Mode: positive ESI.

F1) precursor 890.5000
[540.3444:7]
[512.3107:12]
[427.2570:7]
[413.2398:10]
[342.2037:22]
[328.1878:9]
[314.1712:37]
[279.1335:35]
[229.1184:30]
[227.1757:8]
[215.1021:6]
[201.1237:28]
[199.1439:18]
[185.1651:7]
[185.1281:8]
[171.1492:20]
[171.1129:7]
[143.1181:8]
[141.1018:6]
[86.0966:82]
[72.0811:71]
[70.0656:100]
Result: By mass alone: 171.1492 C9H19N2O+, 171.1129 C8H15N2O2+, 143.1181 C7H15N2O+, 86.0966 C5H12N+, 72.0811 C4H10N+, 70.0656 C4H8N+. Retention time: 222 s.

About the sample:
Organism: Mus musculus
Acquired on: Q Exactive
Study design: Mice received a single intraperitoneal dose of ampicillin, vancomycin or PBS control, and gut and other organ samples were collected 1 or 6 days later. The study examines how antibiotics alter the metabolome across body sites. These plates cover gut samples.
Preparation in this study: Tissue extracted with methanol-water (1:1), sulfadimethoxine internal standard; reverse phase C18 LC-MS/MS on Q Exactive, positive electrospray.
Extract: methanol-water (1:1)
Material: jejunum
Method: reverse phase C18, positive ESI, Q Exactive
Project: ABX 3D Mouse Plates 1-16
